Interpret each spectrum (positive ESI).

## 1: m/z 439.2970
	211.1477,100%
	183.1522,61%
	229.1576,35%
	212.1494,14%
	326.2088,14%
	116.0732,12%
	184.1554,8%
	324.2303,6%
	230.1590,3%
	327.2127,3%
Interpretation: Likely formula C22H38N4O5 ([M+H]+, ion C22H39N4O5+). This scan alone may not settle the call. (p = 0.75). tR 3.4 min.
Annotated peaks: 326.2088 C16H28N3O4+; 324.2303 C17H30N3O3+; 183.1522 C10H19N2O+

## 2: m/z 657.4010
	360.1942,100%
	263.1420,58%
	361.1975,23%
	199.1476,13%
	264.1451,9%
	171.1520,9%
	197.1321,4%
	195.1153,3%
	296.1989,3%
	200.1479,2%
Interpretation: [M+H]+ of C34H52N6O7; probably CC(C)C(N)C(=O)NC(C(=O)NC(C(=O)N1CCCC1C(=O)N1CCCC1C(=O)NC(Cc1ccccc1)C(=O)O)C(C)C)C(C)C or a near isomer. (p = 0.72). tR 3.8 min.
Annotated peaks: 199.1476 C15H19+; 171.1520 C9H19N2O+
Ranked candidates for C34H52N6O7 [M+H]+: 72% CC(C)C(N)C(=O)NC(C(=O)NC(C(=O)N1CCCC1C(=O)N1CCCC1C(=O)NC(Cc1ccccc1)C(=O)O)C(C)C)C(C)C; 28% not listed

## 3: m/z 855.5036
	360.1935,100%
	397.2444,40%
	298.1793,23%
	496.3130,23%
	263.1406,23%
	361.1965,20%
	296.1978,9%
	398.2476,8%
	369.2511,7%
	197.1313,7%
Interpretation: [M+H]+ of C43H66N8O10; a weak lead is CC(C)C(NC(=O)C(NC(=O)C1CCCN1C(=O)C(N)C(C)O)C(C)C)C(=O)NC(C(=O)N1CCCC1C(=O)N1CCCC1C(=O)NC(Cc1ccccc1)C(=O)O)C(C)C or something close to it. (p = 0.61). tR 4.0 min.
Ranked candidates for C43H66N8O10 [M+H]+: 61% CC(C)C(NC(=O)C(NC(=O)C1CCCN1C(=O)C(N)C(C)O)C(C)C)C(=O)NC(C(=O)N1CCCC1C(=O)N1CCCC1C(=O)NC(Cc1ccccc1)C(=O)O)C(C)C; 39% not listed

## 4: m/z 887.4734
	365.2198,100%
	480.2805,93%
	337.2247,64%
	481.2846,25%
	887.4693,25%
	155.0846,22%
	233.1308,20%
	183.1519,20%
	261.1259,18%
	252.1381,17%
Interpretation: Likely formula C46H62N8O10 ([M+H]+, ion C46H63N8O10+). Class: Carboxylic acids and derivatives. (p = 0.77). tR 4.1 min.
Annotated peaks: 887.4693 C46H63N8O10+ precursor; 233.1308 C13H17N2O2+; 183.1519 C10H19N2O+; 155.0846 C12H11+
Ranked candidates for C46H62N8O10 [M+H]+: 30% CCC(C)C(NC(=O)C1CCCN1C(=O)CNC(=O)C1CCCN1C(=O)C(Cc1ccccc1)NC(=O)C1CCCN1C(=O)C(N)Cc1ccc(O)cc1)C(=O)N1CCCC1C(=O)O; 3% CC(C)CC(NC(=O)C1CCCN1C(=O)CNC(=O)C1CCCN1C(=O)C(Cc1ccccc1)NC(=O)C1CCCN1C(=O)C(N)Cc1ccc(O)cc1)C(=O)N1CCCC1C(=O)O (in silico); 67% not listed

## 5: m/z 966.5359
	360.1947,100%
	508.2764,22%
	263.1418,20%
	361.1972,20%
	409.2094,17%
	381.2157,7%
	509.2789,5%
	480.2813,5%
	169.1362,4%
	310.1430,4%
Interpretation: Best ion formula, uncertain: C48H72N9O12+. This scan alone may not settle the call. (p = 0.69). tR 4.3 min.

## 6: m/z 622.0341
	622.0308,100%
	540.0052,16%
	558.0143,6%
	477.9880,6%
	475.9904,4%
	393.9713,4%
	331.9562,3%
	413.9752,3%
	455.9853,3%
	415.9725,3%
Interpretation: Reads as inorganic or metal-containing ion. This scan alone may not settle the call. (p = 0.74). tR 5.0 min.

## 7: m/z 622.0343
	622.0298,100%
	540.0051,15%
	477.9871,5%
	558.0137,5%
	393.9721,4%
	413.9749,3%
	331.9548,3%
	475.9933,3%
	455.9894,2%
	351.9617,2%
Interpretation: Reads as inorganic or metal-containing ion. This scan alone may not settle the call. (p = 0.74). tR 5.6 min.

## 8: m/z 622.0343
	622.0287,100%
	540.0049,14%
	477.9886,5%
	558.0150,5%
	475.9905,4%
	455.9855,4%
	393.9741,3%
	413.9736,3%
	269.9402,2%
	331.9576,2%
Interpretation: Reads as inorganic or metal-containing ion. This scan alone may not settle the call. (p = 0.74). tR 6.7 min.

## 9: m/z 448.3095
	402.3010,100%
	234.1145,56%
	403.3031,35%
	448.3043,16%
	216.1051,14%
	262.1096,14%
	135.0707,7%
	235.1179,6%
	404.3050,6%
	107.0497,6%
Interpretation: Best ion formula, uncertain: C26H42NO5+. (p = 0.72). tR 6.7 min.
Annotated peaks: 448.3043 C26H42NO5+ precursor; 402.3010 C25H40NO3+ loss of CH2O2; 262.1096 C14H16NO4+; 234.1145 C13H16NO3+; 216.1051 C13H14NO2+; 107.0497 C7H7O+

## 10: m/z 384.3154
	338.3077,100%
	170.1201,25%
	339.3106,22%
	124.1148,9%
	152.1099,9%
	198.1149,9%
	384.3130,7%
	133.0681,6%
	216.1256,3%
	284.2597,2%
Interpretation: Best ion formula, uncertain: C22H42NO4+. (p = 0.75). tR 7.0 min.
Annotated peaks: 384.3130 C22H42NO4+ precursor; 338.3077 C21H40NO2+ loss of CH2O2; 198.1149 C10H16NO3+; 170.1201 C9H16NO2+

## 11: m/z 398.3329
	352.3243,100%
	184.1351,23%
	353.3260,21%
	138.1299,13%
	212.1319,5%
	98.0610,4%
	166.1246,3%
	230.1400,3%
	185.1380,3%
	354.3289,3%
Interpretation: Best ion formula, uncertain: C23H44NO4+. (p = 0.75). tR 7.4 min.
Annotated peaks: 352.3243 C22H42NO2+ loss of CH2O2; 184.1351 C10H18NO2+; 138.1299 C9H16N+; 98.0610 C5H8NO+

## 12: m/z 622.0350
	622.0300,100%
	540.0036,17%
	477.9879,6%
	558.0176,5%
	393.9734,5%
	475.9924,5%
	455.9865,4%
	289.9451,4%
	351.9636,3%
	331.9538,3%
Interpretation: Reads as inorganic or metal-containing ion. This scan alone may not settle the call. (p = 0.72). tR 7.5 min.

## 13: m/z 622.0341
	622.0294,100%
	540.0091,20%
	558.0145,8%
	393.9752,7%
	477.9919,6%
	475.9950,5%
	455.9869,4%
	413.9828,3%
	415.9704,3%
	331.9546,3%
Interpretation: Reads as inorganic or metal-containing ion. This scan alone may not settle the call. (p = 0.77). tR 8.7 min.

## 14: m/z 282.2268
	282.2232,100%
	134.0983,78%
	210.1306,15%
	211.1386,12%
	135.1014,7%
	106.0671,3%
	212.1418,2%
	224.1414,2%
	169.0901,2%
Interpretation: Best ion formula, uncertain: C17H32NS+. (p = 0.58). tR 9.3 min.
Annotated peaks: 282.2232 C17H32NS+ precursor; 210.1306 C12H20NS+ loss of C5H12; 134.0983 C9H12N+; 106.0671 C7H8N+

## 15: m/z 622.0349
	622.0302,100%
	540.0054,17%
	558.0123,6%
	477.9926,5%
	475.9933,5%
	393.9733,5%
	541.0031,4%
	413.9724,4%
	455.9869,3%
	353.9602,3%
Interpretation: Reads as inorganic or metal-containing ion. This scan alone may not settle the call. (p = 0.75). tR 9.4 min.

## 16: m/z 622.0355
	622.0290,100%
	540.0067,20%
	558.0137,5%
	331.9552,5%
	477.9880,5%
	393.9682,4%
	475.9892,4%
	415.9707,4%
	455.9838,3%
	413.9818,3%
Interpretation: Reads as inorganic or metal-containing ion. This scan alone may not settle the call. (p = 0.75). tR 10.0 min.

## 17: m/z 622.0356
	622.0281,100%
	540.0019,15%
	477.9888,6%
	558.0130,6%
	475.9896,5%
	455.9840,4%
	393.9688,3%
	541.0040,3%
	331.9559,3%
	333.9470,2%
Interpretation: Reads as inorganic or metal-containing ion. This scan alone may not settle the call. (p = 0.71). tR 10.6 min.

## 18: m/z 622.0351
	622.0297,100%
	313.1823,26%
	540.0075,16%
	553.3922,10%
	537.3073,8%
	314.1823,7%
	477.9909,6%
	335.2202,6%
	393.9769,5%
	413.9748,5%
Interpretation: Reads as inorganic or metal-containing ion. This scan alone may not settle the call. (p = 0.67). tR 11.3 min.

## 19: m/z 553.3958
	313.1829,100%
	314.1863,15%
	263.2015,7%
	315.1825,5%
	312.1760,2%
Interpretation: Best ion formula, uncertain: C30H58NaO5S+. This scan alone may not settle the call. (p = 0.64). tR 11.4 min.
Ranked candidates for C30H58O5S [M+Na]+: 20% Didodecyl 3,3'-sulphinylbispropionate, CCCCCCCCCCCCOC(=O)CC[S+]([O-])CCC(=O)OCCCCCCCCCCCC; 80% not listed

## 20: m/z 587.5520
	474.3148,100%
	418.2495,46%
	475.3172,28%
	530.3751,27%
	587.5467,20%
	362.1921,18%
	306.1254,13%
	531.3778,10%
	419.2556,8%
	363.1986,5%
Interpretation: Best ion formula, uncertain: C36H72N2NaO2+. This ion alone may not settle the call. Much of the strong signal is not assigned to this ion. tR 11.8 min.

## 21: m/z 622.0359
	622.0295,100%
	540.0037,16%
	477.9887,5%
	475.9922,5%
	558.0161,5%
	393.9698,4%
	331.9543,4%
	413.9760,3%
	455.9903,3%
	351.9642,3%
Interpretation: Reads as inorganic or metal-containing ion. This scan alone may not settle the call. (p = 0.72). tR 13.3 min.

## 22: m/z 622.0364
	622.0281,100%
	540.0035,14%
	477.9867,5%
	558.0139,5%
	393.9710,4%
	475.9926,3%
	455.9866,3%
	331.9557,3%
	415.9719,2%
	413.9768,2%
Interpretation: Reads as inorganic or metal-containing ion. This scan alone may not settle the call. (p = 0.65). tR 13.9 min.

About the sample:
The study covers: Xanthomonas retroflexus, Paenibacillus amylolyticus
MS platform: microTOF LC
Preparation in this study: Agar plugs extracted with methanol, butanol and ethyl acetate, pooled, dried and redissolved in 20% methanol. Kinetex C18 column, water/acetonitrile with formic acid gradient, micrOTOF-Q II, positive ESI, data-dependent MS/MS.
Extract: pooled methanol, butanol and ethyl acetate
Medium: 50% tryptic soy agar
Time: 48 h
Title: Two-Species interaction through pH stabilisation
Keywords: Metabolomics, Bacteria
Repository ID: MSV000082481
